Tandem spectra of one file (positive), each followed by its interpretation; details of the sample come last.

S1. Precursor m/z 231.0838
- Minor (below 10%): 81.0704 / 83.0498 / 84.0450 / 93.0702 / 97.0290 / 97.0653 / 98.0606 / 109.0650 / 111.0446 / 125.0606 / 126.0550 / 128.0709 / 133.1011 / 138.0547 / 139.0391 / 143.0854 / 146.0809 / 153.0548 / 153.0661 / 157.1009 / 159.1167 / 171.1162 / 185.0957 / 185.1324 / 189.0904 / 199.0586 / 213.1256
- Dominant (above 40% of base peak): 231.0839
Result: Composition C8H16NaO6+; not identified further. A better scan would help confirm this. Retention time: 0.9 min.

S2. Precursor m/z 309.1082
- Minor (below 10%): 83.0497 [C5H7O+] / 95.0499 [C6H7O+] / 111.0445 [C6H7O2+] / 115.0394 [C5H7O3+] / 124.0757 [C7H10NO+] / 125.0601 [C7H9O2+] / 131.0859 [C10H11+] / 133.1012 [C10H13+] / 159.1169 [C12H15+] / 161.0967 [C11H13O+] / 173.0960 [C12H13O+] / 175.0755 [C11H11O2+] / 175.1116 [C12H15O+] / 189.0912 [C12H13O2+] / 203.1072 [C13H15O2+] / 217.1226 / 247.1094 [C13H15N2O3+] / 250.0946 [C12H14N2O4+•] / 265.1199 [C13H17N2O4+] / 265.1547 / 273.0868 / 292.0827 [C14H14NO6+] / 292.1245
- Intermediate (10-40%): 85.0289 [C4H5O2+] / 263.1025 [C13H15N2O4+] / 291.0979 [C14H15N2O5+] / 291.1329
- Dominant (above 40% of base peak): 309.1093 [precursor]
Result: Tentatively Indicaxanthin, O=C([O-])C1=CC(=CC=[N+]2CCCC2C(=O)O)CC(C(=O)O)N1 (C14H16N2O6, [M+H]+). Retention time: 1.0 min.
Structure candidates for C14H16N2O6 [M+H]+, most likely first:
- Indicaxanthin, O=C([O-])C1=CC(=CC=[N+]2CCCC2C(=O)O)CC(C(=O)O)N1 (60%)
- something else (40%)

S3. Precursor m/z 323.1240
- Minor (below 10%): 83.0498 [C5H7O+] / 85.0291 [C4H5O2+] / 102.0919 [C5H12NO+] / 107.0861 [C8H11+] / 109.0652 [C7H9O+] / 111.0445 [C6H7O2+] / 135.0804 [C9H11O+] / 140.0707 [C7H10NO2+] / 145.1012 [C11H13+] / 146.0812 [C6H12NO3+] / 151.0756 [C9H11O2+] / 161.0962 [C11H13O+] / 173.0974 [C12H13O+] / 185.0967 [C13H13O+] / 187.1116 [C13H15O+] / 203.1080 [C13H15O2+] / 244.0963 / 259.1343 / 261.1230 / 278.1042 / 279.1339 [C14H19N2O4+] / 287.1006 / 291.0972 / 305.1474 / 306.0999
- Intermediate (10-40%): 277.1183 [C14H17N2O4+] / 305.1133 [C15H17N2O5+]
- Dominant (above 40% of base peak): 323.1250 [precursor]
Result: Composition C15H19N2O6+; not identified further. A better scan would help confirm this. Retention time: 1.0 min.

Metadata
Source given for the study: environmental samples
Mass spectrometer: Q Exactive
Preparation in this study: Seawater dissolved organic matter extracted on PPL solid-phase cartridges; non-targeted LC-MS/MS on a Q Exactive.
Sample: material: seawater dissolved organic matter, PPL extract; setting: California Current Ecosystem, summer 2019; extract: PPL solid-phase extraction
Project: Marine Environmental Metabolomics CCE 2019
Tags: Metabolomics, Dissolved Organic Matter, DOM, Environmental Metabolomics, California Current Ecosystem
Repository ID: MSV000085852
